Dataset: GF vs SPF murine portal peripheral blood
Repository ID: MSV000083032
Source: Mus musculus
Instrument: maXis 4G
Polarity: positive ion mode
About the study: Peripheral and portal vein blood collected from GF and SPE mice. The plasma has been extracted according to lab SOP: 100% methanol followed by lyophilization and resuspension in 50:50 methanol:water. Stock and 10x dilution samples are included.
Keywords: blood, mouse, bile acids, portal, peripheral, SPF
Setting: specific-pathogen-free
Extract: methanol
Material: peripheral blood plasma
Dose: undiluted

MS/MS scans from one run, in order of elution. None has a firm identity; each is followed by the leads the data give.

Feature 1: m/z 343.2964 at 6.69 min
# S [>50%]
240.2333 [C15H30NO+ (C4H9NO2 lost)]
# M [15-50%]
85.0305 / 241.2369 / 343.2936 [C19H39N2O3+ precursor]
# W [<15%]
151.1147 / 163.0794 / 209.0338 / 237.1499 / 263.9932 / 275.0662
Annotation?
Best ion formula, uncertain: C19H39N2O3+. Likely class: Carboxylic acids and derivatives.

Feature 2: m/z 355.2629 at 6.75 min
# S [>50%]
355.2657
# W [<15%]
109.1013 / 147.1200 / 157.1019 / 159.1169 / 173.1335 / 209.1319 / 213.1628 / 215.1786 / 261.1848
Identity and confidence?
Ion formula C24H35O2+; adduct and structure open.

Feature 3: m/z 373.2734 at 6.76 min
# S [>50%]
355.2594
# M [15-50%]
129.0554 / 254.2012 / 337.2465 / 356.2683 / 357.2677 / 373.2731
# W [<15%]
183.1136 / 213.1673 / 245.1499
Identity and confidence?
Ion formula C24H37O3+; adduct and structure open.

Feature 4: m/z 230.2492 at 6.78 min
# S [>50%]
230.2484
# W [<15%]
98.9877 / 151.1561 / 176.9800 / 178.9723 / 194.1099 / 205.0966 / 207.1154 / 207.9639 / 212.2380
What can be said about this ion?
Not annotated.

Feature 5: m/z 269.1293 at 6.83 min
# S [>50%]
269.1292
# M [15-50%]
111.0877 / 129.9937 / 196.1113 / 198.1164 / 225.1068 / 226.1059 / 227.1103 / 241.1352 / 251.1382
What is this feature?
Best ion formula, uncertain: C16H17N2O2+. This scan alone may not settle the call. Some main peaks are unassigned, so the spectrum may be mixed.

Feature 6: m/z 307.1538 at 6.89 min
# S [>50%]
187.0765 [C12H11O2+ (C5H12O3 lost)] / 215.0704
# M [15-50%]
105.0333 [C7H5O+] / 141.0697 [C11H9+ (C6H14O5 lost)] / 143.0857 [C11H11+ (C6H12O5 lost)] / 169.0667 / 205.0839 / 233.0795
# W [<15%]
128.0640 / 188.0786
Best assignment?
Ion C17H23O5+, likely [M+H]+ of C17H22O5; structure open.

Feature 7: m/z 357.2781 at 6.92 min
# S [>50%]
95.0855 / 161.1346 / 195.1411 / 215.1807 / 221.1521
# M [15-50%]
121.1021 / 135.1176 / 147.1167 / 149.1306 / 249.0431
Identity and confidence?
Low-mass fragments fit 135.1176 C10H15+, 121.1021 C9H13+, 95.0855 C7H11+.

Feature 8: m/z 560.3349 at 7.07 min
# S [>50%]
184.0732 [C9H12O4+•] / 542.3249 [C28H49NO7P+ (H2O lost)]
# M [15-50%]
104.1106 / 543.3248
# W [<15%]
131.0884 / 149.0111 / 227.1199 / 412.1032 / 464.2127 / 542.1614
What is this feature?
Tentatively the lipid PC 20:3 (C28H50NO8P, [M+H]+).

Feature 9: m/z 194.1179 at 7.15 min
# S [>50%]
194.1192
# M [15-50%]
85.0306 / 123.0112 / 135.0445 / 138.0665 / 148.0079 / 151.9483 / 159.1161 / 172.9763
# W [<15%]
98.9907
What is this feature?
Best ion formula, uncertain: C11H16NO2+. This scan alone may not settle the call. Some main peaks are unassigned, so the spectrum may be mixed.

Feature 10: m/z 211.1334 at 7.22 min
# S [>50%]
151.1122 [C10H15O+ (C2H4O2 lost)] / 211.1347 [C12H19O3+ precursor]
# M [15-50%]
152.1159
# W [<15%]
102.9728 / 109.0999 / 119.0847 / 122.0705 / 165.1316 / 192.1152 / 193.1228 [C12H17O2+ (H2O lost)]
What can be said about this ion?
Best ion formula, uncertain: C12H19O3+. This scan alone may not settle the call.

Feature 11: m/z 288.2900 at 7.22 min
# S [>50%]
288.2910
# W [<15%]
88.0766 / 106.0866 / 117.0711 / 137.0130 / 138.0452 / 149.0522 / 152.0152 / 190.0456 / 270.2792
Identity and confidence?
Ion formula C17H38NO2+; adduct and structure open.

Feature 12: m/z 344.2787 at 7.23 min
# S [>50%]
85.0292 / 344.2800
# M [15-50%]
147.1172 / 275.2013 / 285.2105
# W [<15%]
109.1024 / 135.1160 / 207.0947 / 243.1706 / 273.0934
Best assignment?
Best ion formula, uncertain: C19H38NO4+.

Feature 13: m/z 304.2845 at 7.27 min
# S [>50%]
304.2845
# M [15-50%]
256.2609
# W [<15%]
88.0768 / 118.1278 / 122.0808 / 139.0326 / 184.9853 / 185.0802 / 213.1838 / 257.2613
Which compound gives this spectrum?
Best ion formula, uncertain: C17H38NO3+.

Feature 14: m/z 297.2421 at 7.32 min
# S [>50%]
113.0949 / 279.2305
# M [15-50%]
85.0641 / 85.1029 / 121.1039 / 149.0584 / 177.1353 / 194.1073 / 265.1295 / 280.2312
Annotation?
Best ion formula, uncertain: C18H33O3+. Some main peaks are unassigned, so the spectrum may be mixed.

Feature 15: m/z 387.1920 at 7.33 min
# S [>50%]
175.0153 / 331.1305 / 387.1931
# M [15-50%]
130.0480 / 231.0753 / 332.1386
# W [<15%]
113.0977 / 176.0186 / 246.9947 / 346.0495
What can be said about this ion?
Best ion formula, uncertain: C21H27N2O5+.

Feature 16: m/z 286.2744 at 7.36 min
# S [>50%]
268.2643 [C17H34NO+ (H2O lost)] / 286.2750 [C17H36NO2+ precursor]
# W [<15%]
86.0617 / 100.0758 / 154.9436 / 269.2661
Which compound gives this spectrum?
Ion C17H36NO2+, likely [M+H]+ of C17H35NO2; structure open. This scan alone may not settle the call.

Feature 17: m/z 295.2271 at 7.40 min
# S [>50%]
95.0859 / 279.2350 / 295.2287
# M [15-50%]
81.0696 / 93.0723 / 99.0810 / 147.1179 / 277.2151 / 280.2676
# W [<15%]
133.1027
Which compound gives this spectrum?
Ion formula C18H31O3+; adduct and structure open.

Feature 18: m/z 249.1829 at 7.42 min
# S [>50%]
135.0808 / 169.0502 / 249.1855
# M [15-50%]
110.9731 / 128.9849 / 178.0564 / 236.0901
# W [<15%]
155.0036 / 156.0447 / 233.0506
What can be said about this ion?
Unassigned.

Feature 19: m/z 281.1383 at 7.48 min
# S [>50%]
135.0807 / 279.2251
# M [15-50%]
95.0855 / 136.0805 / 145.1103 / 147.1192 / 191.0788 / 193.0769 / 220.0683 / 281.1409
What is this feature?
Ion formula C15H21O5+; adduct and structure open. Some main peaks are unassigned, so the spectrum may be mixed.

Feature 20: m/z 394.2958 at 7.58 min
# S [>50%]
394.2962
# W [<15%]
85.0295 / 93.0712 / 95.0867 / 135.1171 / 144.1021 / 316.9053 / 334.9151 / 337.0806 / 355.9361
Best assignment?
Best ion formula, uncertain: C23H40NO4+.

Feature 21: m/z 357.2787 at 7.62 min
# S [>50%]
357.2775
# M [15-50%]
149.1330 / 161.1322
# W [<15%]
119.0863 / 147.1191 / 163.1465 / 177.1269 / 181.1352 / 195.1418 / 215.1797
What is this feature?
Low-mass fragments fit 149.1330 C11H17+, 119.0863 C9H11+.

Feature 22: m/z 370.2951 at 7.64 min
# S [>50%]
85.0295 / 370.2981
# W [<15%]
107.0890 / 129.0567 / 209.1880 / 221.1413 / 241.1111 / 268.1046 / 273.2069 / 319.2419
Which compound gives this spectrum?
Ion formula C21H40NO4+; adduct and structure open.

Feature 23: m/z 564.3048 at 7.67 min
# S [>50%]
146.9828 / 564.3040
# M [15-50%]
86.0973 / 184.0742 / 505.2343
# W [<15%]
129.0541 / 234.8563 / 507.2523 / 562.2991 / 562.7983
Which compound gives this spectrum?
Neutral losses: C3H9N to 505.2343. Low-mass fragments fit 86.0973 C5H12N+.

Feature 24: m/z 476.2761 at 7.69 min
# S [>50%]
335.2599 [C21H35O3+ (C2H8NO4P lost)]
# M [15-50%]
304.2664 [C20H34NO+ (C3H9O6P lost)] / 336.2552 [C20H34NO3+ (C3H9O4P lost)] / 458.2781 / 476.2794 [C23H43NO7P+ precursor]
# W [<15%]
163.1484 [C12H19+] / 337.2741 [C21H37O3+ (C2H6NO4P lost)] / 437.2603 / 439.3203 / 459.2589
What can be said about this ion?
Best ion formula, uncertain: C23H43NO7P+.

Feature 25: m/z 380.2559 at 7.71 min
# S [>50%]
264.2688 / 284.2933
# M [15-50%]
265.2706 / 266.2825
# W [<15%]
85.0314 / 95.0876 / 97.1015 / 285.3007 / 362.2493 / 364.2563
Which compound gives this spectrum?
Ion formula C18H39NO5P+; adduct and structure open. Some main peaks are unassigned, so the spectrum may be mixed.

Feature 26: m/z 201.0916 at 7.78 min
# S [>50%]
173.0970 [C12H13O+ (CO lost)] / 201.0928 [C13H13O2+ precursor]
# M [15-50%]
145.1022 [C11H13+ (C2O2 lost)]
# W [<15%]
116.0661 / 117.0697 / 128.0643 / 130.0764 / 131.0868 [C10H11+ (C3H2O2 lost)] / 152.0607 / 174.0975
What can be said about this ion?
Best ion formula, uncertain: C13H13O2+. This scan alone may not settle the call.

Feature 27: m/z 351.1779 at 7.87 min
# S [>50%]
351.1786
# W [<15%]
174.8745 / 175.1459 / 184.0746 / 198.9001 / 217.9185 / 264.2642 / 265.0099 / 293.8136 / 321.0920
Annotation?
Neutral losses: C6H8O6 to 175.1459.

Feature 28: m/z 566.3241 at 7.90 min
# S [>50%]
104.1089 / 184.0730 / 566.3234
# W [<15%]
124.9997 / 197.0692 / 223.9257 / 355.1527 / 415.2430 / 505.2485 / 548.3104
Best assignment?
Best ion formula, uncertain: C28H50NNaO7P+. Another ion of the same compound would help confirm this.

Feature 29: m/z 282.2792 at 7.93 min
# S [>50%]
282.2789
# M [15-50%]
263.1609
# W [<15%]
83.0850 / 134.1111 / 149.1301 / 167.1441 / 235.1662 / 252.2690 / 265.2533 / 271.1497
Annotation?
Neutral losses: NH3 to 265.2533, CH2O to 252.2690. Low-mass fragments fit 167.1441 C11H19O+.

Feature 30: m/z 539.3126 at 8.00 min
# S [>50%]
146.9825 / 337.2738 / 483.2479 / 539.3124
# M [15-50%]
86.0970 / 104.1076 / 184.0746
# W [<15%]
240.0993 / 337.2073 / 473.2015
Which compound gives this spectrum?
Low-mass fragments fit 104.1076 C5H14NO+, 86.0970 C5H12N+. Commonly read as 104.1076 (choline), though other structures fit.

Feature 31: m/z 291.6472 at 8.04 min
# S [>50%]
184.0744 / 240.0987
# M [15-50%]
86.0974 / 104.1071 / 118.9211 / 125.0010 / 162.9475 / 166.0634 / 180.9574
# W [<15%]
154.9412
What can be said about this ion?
Low-mass fragments fit 86.0974 C5H12N+.

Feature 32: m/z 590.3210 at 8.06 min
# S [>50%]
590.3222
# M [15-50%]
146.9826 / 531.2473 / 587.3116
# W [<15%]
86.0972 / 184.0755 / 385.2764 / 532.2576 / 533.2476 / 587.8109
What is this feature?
Best ion formula, uncertain: C30H50NNaO7P+.

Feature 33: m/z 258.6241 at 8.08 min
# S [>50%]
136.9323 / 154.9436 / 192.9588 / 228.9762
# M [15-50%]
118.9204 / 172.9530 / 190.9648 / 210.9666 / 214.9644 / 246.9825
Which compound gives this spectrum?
Reads as inorganic or metal-containing ion.

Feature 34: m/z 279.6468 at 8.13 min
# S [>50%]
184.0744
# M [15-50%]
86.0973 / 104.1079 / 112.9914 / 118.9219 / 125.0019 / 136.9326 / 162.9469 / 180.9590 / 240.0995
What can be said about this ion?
Unassigned.
